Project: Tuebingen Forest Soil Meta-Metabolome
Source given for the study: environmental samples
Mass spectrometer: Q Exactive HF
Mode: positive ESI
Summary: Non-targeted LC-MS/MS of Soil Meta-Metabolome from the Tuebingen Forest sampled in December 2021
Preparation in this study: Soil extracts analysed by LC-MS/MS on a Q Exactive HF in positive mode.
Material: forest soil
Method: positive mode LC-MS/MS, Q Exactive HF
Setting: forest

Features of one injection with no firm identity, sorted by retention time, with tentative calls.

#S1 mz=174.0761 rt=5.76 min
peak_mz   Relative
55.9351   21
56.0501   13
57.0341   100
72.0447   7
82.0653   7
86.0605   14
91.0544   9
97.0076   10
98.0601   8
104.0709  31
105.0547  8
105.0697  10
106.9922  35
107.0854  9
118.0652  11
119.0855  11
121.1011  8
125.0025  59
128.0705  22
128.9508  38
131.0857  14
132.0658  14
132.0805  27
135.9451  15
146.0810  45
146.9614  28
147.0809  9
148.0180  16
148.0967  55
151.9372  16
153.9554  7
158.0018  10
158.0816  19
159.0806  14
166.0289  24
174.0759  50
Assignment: Tentative composition C7H12NO4+.

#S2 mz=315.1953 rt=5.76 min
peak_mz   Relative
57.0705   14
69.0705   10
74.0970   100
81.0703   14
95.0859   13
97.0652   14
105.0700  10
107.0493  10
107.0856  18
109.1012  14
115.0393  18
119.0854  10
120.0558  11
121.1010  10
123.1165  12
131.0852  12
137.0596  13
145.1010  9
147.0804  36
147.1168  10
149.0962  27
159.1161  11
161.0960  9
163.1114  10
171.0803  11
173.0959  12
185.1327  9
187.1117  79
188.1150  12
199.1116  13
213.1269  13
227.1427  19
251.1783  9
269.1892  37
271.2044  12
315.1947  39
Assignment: The ion is C20H27O3+. Class: Prenol lipids.
Peak assignments: m/z 57.0705 C4H9+ | m/z 69.0705 C5H9+ | m/z 81.0703 C6H9+ | m/z 95.0859 C7H11+ | m/z 97.0652 C6H9O+ | m/z 105.0700 C8H9+ | m/z 107.0493 C7H7O+ | m/z 107.0856 C8H11+ | m/z 109.1012 C8H13+ | m/z 115.0393 C5H7O3+ | m/z 119.0854 C9H11+ | m/z 123.1165 C9H15+ | m/z 131.0852 C10H11+ | m/z 137.0596 C8H9O2+ | m/z 145.1010 C11H13+ | m/z 147.0804 C10H11O+ | m/z 147.1168 C11H15+ | m/z 149.0962 C10H13O+ | m/z 161.0960 C11H13O+ | m/z 163.1114 C11H15O+ | m/z 171.0803 C12H11O+ | m/z 173.0959 C12H13O+ | m/z 185.1327 C14H17+ | m/z 187.1117 C13H15O+ | m/z 199.1116 C14H15O+ | m/z 213.1269 C15H17O+ | m/z 227.1427 C16H19O+ (loss of C4H8O2) | m/z 315.1947 C20H27O3+ precursor

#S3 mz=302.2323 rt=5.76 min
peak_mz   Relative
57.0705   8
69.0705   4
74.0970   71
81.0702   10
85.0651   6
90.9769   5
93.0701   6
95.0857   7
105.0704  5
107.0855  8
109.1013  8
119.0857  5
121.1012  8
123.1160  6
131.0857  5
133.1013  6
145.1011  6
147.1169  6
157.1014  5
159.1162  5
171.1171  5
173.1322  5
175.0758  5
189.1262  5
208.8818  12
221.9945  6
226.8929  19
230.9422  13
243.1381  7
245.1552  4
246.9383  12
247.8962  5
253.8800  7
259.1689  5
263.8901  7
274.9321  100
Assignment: Tentative composition C16H32NO4+. Some main peaks are unassigned, so the spectrum may be mixed.

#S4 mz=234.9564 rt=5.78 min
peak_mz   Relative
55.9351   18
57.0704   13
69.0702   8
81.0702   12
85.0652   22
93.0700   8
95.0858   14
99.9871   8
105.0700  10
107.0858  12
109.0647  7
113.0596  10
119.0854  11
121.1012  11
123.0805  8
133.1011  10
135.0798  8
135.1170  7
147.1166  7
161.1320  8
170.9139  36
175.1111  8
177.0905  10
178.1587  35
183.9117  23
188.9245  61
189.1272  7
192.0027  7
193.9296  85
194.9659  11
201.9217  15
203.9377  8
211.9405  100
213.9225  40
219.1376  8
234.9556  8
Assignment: Likely iron adduct ion: FeC5H8N2O3Cl+.

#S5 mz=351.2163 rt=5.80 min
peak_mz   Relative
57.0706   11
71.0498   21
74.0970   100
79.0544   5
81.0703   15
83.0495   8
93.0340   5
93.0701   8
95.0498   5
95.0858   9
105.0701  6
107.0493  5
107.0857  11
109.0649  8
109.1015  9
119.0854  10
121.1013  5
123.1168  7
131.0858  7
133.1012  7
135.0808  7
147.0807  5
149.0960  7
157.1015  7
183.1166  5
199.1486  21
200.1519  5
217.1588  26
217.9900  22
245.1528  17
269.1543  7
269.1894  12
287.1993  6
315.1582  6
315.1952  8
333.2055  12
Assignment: Ion C20H31O5+, likely [M+H]+ of C20H30O5; structure open.

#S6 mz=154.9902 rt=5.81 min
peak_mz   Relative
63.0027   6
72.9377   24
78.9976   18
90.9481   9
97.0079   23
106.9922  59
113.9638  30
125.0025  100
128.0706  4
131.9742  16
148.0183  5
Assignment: Likely iron adduct ion: FeC4H7N2O+. This scan alone may not settle the call.

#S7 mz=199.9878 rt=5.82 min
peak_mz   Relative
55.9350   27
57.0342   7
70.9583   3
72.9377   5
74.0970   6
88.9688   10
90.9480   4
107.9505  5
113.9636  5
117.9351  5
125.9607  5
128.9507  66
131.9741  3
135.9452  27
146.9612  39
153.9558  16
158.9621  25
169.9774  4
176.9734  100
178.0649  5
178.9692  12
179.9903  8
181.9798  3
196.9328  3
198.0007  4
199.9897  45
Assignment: Likely inorganic or metal-containing ion.

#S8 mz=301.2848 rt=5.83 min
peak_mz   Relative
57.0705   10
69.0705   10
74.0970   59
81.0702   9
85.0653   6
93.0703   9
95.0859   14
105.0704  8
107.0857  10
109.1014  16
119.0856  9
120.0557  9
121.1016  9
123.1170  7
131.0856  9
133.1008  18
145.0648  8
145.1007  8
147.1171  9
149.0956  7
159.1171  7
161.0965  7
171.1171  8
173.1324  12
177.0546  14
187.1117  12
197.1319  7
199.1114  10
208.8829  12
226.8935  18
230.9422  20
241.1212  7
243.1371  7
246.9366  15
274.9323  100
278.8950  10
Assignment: Tentative composition C17H37N2O2+. This spectrum alone may not be enough to confirm it. Some main peaks are unassigned, so the spectrum may be mixed.

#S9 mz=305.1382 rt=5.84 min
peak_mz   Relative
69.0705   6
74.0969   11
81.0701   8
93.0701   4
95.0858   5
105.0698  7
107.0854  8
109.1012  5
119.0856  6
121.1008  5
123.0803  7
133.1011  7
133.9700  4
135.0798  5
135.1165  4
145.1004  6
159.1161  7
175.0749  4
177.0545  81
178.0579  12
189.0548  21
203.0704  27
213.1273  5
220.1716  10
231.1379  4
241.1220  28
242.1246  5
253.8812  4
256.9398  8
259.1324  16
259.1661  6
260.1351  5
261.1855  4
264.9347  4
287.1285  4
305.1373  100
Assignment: Ion C17H21O5+, likely [M+H]+ of C17H20O5; structure open.
Ranked candidates for C17H20O5 [M+H]+: CC1(C(=O)O)CCCC2(C)c3ccc(O)c(O)c3C(=O)CC12 (in silico) (7%) | CC1(C(=O)O)CCCC2(C)c3cc(O)c(O)cc3C(=O)CC12 (in silico) (5%) | none of these (88%)
Peak assignments: m/z 69.0705 C5H9+ | m/z 81.0701 C6H9+ | m/z 93.0701 C7H9+ | m/z 95.0858 C7H11+ | m/z 105.0698 C8H9+ | m/z 107.0854 C8H11+ | m/z 109.1012 C8H13+ | m/z 119.0856 C9H11+ | m/z 123.0803 C8H11O+ | m/z 135.0798 C9H11O+ | m/z 135.1165 C10H15+ | m/z 175.0749 C11H11O2+ | m/z 177.0545 C10H9O3+ | m/z 189.0548 C11H9O3+ | m/z 203.0704 C12H11O3+ | m/z 213.1273 C15H17O+ (loss of C2H4O4) | m/z 231.1379 C15H19O2+ (loss of C2H2O3) | m/z 241.1220 C16H17O2+ (loss of CH2O2 + H2O) | m/z 259.1324 C16H19O3+ (loss of CH2O2) | m/z 287.1285 C17H19O4+ (loss of H2O) | m/z 305.1373 C17H21O5+ precursor

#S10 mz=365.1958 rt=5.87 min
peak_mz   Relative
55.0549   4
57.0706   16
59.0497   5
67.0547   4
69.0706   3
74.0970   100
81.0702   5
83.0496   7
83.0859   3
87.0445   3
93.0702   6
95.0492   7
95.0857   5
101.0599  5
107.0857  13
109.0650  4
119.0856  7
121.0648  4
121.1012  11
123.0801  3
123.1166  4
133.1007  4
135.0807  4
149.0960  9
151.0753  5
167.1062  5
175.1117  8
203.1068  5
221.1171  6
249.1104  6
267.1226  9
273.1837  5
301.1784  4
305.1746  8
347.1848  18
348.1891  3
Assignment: Ion C20H29O6+, likely [M+H]+ of C20H28O6; structure open. Some main peaks are unassigned, so the spectrum may be mixed.

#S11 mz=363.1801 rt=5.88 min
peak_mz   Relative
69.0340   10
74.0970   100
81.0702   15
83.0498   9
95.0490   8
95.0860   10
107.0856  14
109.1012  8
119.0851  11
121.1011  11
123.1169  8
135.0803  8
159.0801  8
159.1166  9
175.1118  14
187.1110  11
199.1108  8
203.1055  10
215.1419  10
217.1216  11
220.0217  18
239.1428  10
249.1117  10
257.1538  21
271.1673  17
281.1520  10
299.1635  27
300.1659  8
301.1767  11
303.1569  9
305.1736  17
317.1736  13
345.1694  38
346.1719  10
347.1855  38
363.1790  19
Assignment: Ion C20H27O6+, likely [M+H]+ of C20H26O6; structure open.

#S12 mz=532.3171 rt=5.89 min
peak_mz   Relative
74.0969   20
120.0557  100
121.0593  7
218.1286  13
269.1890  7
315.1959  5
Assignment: Fragments with one fitting formula: 120.0557 C6H6N3+, 74.0969 C4H12N+.

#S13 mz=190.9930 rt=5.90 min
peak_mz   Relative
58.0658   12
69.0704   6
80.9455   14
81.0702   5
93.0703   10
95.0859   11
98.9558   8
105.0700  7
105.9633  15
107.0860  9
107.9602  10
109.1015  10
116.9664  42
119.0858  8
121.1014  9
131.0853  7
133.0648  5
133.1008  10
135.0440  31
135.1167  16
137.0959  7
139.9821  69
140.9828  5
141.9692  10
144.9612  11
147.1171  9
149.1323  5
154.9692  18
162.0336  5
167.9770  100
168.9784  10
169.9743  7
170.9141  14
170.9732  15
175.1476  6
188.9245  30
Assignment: Likely inorganic or metal-containing ion.

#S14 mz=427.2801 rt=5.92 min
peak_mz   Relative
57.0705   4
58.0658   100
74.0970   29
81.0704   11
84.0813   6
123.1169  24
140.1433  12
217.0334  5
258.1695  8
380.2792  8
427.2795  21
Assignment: Ion C22H39N2O6+, likely [M+H]+ of C22H38N2O6; structure open.
Peak assignments: m/z 58.0658 C3H8N+ | m/z 74.0970 C4H12N+ | m/z 81.0704 C6H9+ | m/z 84.0813 C5H10N+ | m/z 123.1169 C9H15+ | m/z 140.1433 C9H18N+ | m/z 258.1695 C13H24NO4+ | m/z 427.2795 C22H39N2O6+ precursor

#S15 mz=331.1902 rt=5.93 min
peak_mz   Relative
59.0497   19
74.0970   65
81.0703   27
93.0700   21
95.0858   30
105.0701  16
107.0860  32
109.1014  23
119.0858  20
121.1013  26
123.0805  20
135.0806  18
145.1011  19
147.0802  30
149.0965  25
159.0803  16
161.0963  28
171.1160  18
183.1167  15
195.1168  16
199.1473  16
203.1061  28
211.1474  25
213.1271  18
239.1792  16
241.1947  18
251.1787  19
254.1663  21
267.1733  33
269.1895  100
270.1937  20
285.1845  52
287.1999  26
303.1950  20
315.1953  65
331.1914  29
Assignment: The ion is C20H27O4+.
Peak assignments: m/z 59.0497 C3H7O+ | m/z 81.0703 C6H9+ | m/z 93.0700 C7H9+ | m/z 95.0858 C7H11+ | m/z 105.0701 C8H9+ | m/z 107.0860 C8H11+ | m/z 109.1014 C8H13+ | m/z 119.0858 C9H11+ | m/z 123.0805 C8H11O+ | m/z 135.0806 C9H11O+ | m/z 145.1011 C11H13+ | m/z 147.0802 C10H11O+ | m/z 149.0965 C10H13O+ | m/z 159.0803 C11H11O+ | m/z 161.0963 C11H13O+ | m/z 183.1167 C14H15+ | m/z 195.1168 C15H15+ | m/z 203.1061 C13H15O2+ | m/z 213.1271 C15H17O+ | m/z 239.1792 C18H23+ (loss of C2H4O4) | m/z 241.1947 C18H25+ (loss of C2H2O4) | m/z 254.1663 C18H22O+• | m/z 285.1845 C19H25O2+ (loss of CH2O2) | m/z 331.1914 C20H27O4+ precursor

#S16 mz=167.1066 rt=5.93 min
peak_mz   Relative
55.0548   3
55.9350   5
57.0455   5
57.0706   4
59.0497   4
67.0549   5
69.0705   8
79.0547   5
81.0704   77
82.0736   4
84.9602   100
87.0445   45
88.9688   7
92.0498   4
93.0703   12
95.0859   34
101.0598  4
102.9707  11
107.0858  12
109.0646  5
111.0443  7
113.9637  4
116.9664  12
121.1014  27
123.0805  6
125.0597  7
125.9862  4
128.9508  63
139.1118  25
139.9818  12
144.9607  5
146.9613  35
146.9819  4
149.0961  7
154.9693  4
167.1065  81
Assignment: Ion C10H15O2+, likely [M+H]+ of C10H14O2; structure open.
